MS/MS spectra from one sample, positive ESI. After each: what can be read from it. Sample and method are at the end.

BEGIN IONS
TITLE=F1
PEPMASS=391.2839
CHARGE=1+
149.0951 999 C10H13O+
279.2968 995
167.0845 222 C13H11+
261.0917 210
277.9265 38
123.1131 38
374.4104 35
347.7713 34
251.2901 29
280.1680 21
END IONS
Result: Ion formula probably C24H39O4+. Retention time: 51.3 min.

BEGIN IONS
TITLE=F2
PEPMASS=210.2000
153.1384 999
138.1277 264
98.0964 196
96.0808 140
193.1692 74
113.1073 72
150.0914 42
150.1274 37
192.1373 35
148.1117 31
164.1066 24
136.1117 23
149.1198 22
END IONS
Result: Unassigned. Retention time: 51.6 min.

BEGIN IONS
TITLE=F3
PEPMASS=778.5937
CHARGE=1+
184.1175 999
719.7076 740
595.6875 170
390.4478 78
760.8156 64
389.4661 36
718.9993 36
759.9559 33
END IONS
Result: Ion formula probably C42H85NO9P+. A better scan would help confirm this. Much of the strong signal is not assigned to this ion. Retention time: 51.6 min.

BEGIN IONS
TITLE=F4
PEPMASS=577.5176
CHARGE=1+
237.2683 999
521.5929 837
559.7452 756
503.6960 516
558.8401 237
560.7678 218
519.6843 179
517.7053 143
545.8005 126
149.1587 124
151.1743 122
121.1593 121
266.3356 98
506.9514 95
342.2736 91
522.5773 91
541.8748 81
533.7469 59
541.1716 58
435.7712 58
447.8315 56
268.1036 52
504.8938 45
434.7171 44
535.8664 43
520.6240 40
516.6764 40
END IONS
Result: The ion is C37H69O4+. A better scan would help confirm this. Retention time: 51.7 min.

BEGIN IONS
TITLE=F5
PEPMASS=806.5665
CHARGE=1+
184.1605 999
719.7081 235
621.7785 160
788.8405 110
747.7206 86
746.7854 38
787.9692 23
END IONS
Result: Ion formula probably C46H81NO8P+. A better scan would help confirm this. Much of the strong signal is not assigned to this ion. Retention time: 52.4 min.

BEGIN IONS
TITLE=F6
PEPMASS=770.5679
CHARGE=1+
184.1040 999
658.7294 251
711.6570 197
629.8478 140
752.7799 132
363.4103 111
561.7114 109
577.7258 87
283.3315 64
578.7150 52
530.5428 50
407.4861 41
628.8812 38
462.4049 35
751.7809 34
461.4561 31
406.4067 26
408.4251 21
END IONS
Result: Ion formula probably C43H81NO8P+. A better scan would help confirm this. Much of the strong signal is not assigned to this ion. Retention time: 52.5 min.

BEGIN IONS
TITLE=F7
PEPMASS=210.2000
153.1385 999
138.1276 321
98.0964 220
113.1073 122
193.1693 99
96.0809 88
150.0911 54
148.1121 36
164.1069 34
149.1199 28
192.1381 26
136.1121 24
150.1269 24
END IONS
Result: No annotation. Retention time: 52.8 min.

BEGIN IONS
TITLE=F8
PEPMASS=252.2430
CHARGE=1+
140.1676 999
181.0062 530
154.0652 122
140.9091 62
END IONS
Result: The ion is C15H30N3+. A better scan would help confirm this. Much of the strong signal is not assigned to this ion. Retention time: 53.0 min.

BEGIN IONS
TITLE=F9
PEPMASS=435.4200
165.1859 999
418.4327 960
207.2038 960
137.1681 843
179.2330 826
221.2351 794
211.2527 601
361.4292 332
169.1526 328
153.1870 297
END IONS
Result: The ion is C29H55O2+. A better scan would help confirm this. Much of the strong signal is not assigned to this ion. Retention time: 53.0 min.

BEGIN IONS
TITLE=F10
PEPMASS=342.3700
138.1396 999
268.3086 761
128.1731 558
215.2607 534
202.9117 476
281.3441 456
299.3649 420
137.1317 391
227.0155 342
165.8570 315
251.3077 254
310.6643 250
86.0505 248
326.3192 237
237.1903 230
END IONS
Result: Neutral losses: HNCO to 299.3649, C3H9NO2 to 251.3077. Retention time: 53.1 min.

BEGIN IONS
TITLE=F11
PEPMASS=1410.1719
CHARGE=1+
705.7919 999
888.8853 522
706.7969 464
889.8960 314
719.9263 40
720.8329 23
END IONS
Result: Ion formula probably C78H163N4O12P2+. Another ion of the same compound would help confirm this. Much of the strong signal is not assigned to this ion. Retention time: 53.2 min.

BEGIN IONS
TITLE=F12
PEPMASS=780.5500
597.4855 999
146.9818 805 C2H5NaO4P+
721.4774 599 C39H71NaO8P+ (loss of C3H9N)
575.5029 361
780.5505 356 C42H80NNaO8P+ (precursor)
184.0733 90
439.2217 30
467.2538 22
END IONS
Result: Ion C42H80NNaO8P+, likely [M+Na]+ of C42H80NO8P; structure open. Retention time: 53.2 min.

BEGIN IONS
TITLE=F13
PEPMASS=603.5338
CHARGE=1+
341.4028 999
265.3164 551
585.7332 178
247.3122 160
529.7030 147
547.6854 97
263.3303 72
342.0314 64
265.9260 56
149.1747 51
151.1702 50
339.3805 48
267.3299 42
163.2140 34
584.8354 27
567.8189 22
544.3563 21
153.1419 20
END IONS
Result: The ion is C39H71O4+. A better scan would help confirm this. Retention time: 53.3 min.

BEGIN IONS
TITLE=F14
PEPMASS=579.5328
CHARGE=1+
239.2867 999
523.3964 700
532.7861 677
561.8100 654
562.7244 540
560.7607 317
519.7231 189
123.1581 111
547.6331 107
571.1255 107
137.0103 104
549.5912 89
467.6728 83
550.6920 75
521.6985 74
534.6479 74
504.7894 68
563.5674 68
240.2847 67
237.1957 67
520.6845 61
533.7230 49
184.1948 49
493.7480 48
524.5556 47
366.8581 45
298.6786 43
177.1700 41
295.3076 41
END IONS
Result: The ion is C37H71O4+. A better scan would help confirm this. Retention time: 53.3 min.

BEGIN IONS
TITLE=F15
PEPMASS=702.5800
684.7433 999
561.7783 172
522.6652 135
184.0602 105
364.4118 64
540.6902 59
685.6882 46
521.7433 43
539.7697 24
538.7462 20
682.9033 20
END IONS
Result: Ion formula probably C40H78NO8+. What was isolated is the M+2 isotope of that ion. Retention time: 53.4 min.

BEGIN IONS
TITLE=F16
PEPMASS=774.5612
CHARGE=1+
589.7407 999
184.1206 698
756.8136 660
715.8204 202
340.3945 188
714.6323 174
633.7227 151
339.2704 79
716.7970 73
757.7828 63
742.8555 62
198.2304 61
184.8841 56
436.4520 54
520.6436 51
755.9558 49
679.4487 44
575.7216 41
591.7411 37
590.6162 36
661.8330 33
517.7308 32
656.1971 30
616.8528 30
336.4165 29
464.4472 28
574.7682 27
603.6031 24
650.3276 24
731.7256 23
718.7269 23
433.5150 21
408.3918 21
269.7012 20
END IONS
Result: Ion formula probably C42H81NO9P+. Much of the strong signal is not assigned to this ion. Retention time: 53.7 min.

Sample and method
Organism or sample type: Homo sapiens
Instrument: LTQ Orbitrap Velos
Study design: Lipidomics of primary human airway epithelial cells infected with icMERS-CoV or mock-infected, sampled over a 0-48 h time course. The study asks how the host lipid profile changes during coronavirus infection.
This injection: material: primary human airway epithelial cells; treatment: icMERS-CoV infection; time: 48 h; method: lipidomics LC-MS/MS positive mode, HSS T3 column, LTQ Orbitrap Velos
Data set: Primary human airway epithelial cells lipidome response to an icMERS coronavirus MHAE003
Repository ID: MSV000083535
